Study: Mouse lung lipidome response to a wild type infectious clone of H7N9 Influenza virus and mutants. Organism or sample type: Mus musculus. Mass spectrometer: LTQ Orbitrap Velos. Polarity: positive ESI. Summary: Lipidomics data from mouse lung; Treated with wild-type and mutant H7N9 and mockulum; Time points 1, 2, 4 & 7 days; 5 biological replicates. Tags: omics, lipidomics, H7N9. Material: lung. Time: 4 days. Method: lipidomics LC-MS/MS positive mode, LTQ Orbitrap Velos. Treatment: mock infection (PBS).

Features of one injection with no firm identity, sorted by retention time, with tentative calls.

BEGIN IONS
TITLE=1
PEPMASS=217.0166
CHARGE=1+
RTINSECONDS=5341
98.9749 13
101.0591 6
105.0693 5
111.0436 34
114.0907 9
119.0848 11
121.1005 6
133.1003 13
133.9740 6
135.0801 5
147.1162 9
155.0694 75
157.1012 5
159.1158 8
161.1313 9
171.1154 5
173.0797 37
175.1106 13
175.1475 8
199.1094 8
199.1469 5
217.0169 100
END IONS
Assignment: Fragments with one fitting formula: 111.0436 C6H7O2+. Formula: undetermined. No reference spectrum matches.

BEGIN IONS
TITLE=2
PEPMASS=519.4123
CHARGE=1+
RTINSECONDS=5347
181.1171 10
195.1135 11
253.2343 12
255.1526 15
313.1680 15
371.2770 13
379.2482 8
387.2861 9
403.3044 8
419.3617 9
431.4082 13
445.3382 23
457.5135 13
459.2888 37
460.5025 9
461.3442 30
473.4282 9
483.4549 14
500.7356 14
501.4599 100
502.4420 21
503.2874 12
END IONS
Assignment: Best ion formula, uncertain: C31H55N2O4+. A better scan would help confirm this. Much of the strong signal is not assigned to this ion.

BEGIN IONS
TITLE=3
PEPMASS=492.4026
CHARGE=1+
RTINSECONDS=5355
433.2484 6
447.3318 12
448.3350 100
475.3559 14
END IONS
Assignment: Best ion formula, uncertain: C30H54NO4+. A better scan would help confirm this. Much of the strong signal is not assigned to this ion.

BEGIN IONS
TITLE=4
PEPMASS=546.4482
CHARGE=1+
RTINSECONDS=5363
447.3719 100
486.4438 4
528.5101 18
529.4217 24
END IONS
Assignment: Best ion formula, uncertain: C34H60NO4+. A better scan would help confirm this.

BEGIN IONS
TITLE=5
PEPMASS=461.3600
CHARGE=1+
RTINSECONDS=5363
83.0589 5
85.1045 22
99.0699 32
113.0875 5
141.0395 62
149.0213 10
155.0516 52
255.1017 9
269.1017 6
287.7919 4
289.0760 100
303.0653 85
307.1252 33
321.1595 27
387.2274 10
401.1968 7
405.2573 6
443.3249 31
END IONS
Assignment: The ion is C29H49O4+. A better scan would help confirm this. Much of the strong signal is not assigned to this ion.

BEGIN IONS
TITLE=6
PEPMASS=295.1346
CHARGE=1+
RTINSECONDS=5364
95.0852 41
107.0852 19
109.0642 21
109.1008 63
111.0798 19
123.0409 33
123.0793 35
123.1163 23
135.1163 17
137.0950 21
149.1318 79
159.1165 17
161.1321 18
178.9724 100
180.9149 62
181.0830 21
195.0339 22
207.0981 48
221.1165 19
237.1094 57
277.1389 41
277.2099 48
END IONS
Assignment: Reads as siloxane background ion. A better scan would help confirm this. Confidence 0.93.

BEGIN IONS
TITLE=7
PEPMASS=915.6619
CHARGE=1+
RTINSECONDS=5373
469.3297 100 C30H45O4+
855.7537 5
897.7845 10
END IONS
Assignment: Best ion formula, uncertain: C56H92NaO8+. Confidence 0.52.

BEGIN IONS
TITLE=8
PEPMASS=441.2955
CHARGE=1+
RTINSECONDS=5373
95.0850 6 C7H11+
100.1117 6
101.0592 4 C5H9O2+
109.1007 4 C8H13+
111.0436 9 C6H7O2+
123.0411 14 C5H8NaO2+
137.0568 5 C6H10NaO2+
179.0660 5
181.0827 9 C8H14NaO3+
193.0823 7 C9H14NaO3+
195.0980 7 C9H16NaO3+
197.0770 5 C8H14NaO4+
209.0769 5 C9H14NaO4+
223.0929 5 C10H16NaO4+
237.1092 5 C11H18NaO4+
251.1229 7
267.1201 4
309.1660 11
315.1557 17 C17H24NaO4+
325.1626 4
328.0806 5
441.2941 100 C26H42NaO4+ precursor
END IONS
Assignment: Best ion formula, uncertain: C26H42NaO4+. Confidence 0.66.
Chance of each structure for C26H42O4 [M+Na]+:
  Diisononyl phthalate, CC(C)CCCCCCOC(=O)c1ccccc1C(=O)OCCCCCCC(C)C 0.28
  Bis(3,5,5-trimethylhexyl) phthalate, CC(CCOC(=O)c1ccccc1C(=O)OCCC(C)CC(C)(C)C)CC(C)(C)C 0.04
  not listed 0.68

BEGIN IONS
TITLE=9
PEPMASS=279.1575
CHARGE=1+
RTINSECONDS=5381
95.0852 30 C7H11+
97.1008 13 C7H13+
107.0849 20 C8H11+
109.1007 33 C8H13+
116.9679 13
121.1008 22 C9H13+
123.0798 22 C8H11O+
123.1162 27 C9H15+
135.1159 20 C10H15+
137.0954 46 C9H13O+
139.1113 14 C9H15O+
149.0226 100 C8H5O3+
149.0962 11 C10H13O+
149.1319 13 C11H17+
151.1114 15 C10H15O+
163.1469 11 C12H19+
177.1265 12 C12H17O+
191.1038 12
201.0452 28
219.0560 24
221.1132 23
261.2180 15
END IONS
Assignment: C16H23O4+; most likely C16H22O4 as [M+H]+. No structure assigned. Confidence 0.84.
Chance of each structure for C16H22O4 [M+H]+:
  Dibutyl phthalate, CCCCOC(=O)c1ccccc1C(=O)OCCCC 0.30
  Diisobutyl phthalate, CC(C)COC(=O)c1ccccc1C(=O)OCC(C)C 0.07
  MEHP, CCCCC(CC)COC(=O)c1ccccc1C(=O)O 0.05
  Octyl hydrogen phthalate, CCCCCCCCOC(=O)c1ccccc1C(=O)O 0.04
  not listed 0.54

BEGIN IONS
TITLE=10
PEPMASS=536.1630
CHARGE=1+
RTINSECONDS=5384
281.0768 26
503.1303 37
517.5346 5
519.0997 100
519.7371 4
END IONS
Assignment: Reads as siloxane background ion. A better scan would help confirm this. Confidence 0.93.

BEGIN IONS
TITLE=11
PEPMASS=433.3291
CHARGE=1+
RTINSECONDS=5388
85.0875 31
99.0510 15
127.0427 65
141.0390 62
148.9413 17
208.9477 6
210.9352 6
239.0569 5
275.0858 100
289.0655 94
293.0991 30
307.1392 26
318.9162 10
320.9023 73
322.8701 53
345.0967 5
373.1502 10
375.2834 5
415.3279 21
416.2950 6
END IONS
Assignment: Best ion formula, uncertain: C27H45O4+. A better scan would help confirm this. Much of the strong signal is not assigned to this ion.

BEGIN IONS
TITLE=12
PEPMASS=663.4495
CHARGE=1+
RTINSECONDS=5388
439.2010 14 C26H32O4P+
495.2635 100 C30H40O4P+
551.3257 62 C34H48O4P+
607.3882 16 C38H56O4P+ (C4H8 lost)
END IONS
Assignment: [M+H]+ of C42H63O4P, probably Tris(2,4-di-tert-butylphenyl)phosphate, CC(C)(C)c1ccc(OP(=O)(Oc2ccc(C(C)(C)C)cc2C(C)(C)C)Oc2ccc(C(C)(C)C)cc2C(C)(C)C)c(C(C)(C)C)c1. Confidence 0.80.
Chance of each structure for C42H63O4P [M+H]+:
  Tris(2,4-di-tert-butylphenyl)phosphate, CC(C)(C)c1ccc(OP(=O)(Oc2ccc(C(C)(C)C)cc2C(C)(C)C)Oc2ccc(C(C)(C)C)cc2C(C)(C)C)c(C(C)(C)C)c1 0.80
  tris(3,5-ditert-butylphenyl) phosphate, CC(C)(C)c1cc(OP(=O)(Oc2cc(C(C)(C)C)cc(C(C)(C)C)c2)Oc2cc(C(C)(C)C)cc(C(C)(C)C)c2)cc(C(C)(C)C)c1 0.04
  not listed 0.16

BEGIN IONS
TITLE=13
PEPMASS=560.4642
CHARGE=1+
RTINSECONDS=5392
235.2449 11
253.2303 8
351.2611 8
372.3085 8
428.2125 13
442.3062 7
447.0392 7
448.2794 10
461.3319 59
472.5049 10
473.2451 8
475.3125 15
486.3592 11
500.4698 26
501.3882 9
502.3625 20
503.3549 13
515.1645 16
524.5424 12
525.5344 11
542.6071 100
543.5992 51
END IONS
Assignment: Best ion formula, uncertain: C35H62NO4+. A better scan would help confirm this. Much of the strong signal is not assigned to this ion.

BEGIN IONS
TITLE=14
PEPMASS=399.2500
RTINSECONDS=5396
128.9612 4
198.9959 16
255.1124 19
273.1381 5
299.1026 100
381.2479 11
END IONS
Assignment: The ion is C18H40O7P+. A better scan would help confirm this. Much of the strong signal is not assigned to this ion.

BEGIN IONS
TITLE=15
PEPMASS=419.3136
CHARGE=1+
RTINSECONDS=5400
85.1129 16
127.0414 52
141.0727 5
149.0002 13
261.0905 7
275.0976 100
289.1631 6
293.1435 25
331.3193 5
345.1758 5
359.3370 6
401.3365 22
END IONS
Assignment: Best ion formula, uncertain: C26H43O4+. Another ion of the same compound would help confirm this. Much of the strong signal is not assigned to this ion.

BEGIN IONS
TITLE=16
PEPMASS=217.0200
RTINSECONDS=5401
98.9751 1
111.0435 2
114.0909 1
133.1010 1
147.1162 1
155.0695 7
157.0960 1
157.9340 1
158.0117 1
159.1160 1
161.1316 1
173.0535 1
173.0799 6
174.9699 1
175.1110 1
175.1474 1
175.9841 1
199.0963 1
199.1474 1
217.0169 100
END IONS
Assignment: Formula: undetermined. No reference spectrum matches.

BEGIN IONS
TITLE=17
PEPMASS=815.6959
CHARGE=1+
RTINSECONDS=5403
184.0367 100 C4H11NO5P+
630.7086 7
755.7061 9
757.7886 5
797.7622 41
END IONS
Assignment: Best ion formula, uncertain: C47H96N2O6P+. Confidence 0.78.
